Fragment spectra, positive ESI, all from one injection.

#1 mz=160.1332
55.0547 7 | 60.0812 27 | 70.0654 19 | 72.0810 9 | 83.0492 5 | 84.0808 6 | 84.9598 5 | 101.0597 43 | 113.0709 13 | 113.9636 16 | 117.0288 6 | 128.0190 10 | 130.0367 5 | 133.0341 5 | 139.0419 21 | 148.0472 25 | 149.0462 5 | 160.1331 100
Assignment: Tentative composition C8H18NO2+. A better scan would help confirm this. Estimated probability 0.83. RT = 0.3 min.
Annotated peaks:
  m/z 55.0547 C4H7+ (loss of C4H11NO2)
  m/z 60.0812 C3H10N+ (loss of C5H8O2)
  m/z 70.0654 C4H8N+ (loss of C4H10O2)
  m/z 72.0810 C4H10N+ (loss of C4H8O2)
  m/z 83.0492 C5H7O+ (loss of C3H11NO)
  m/z 84.0808 C5H10N+ (loss of C3H8O2)
  m/z 101.0597 C5H9O2+ (loss of C3H9N)
  m/z 160.1331 C8H18NO2+ (precursor)

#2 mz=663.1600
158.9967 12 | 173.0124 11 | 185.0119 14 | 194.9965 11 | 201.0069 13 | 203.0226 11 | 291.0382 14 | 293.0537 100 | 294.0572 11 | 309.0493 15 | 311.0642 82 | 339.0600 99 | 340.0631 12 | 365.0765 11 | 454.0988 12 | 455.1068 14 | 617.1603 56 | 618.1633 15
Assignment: Tentative formulas, best first: C27H37O15P2+, score 0.11. RT = 0.3 min

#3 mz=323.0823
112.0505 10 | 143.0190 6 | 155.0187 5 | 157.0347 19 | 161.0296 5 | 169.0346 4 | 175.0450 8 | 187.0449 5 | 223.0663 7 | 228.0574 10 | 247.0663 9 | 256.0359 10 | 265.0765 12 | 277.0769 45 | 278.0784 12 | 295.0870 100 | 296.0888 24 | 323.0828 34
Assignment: Precursor loses CO to 295.0870, CH2O2 to 277.0769. Tentative formulas, best first: C9H15N4O9+, score 0.21. RT = 0.3 min

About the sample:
Organism: Rattus norvegicus
Mass spectrometer: Q Exactive
Study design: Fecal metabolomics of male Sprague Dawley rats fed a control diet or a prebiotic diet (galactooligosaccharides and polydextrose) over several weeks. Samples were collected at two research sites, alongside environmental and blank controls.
Material: feces
Study: ONR RatStudy
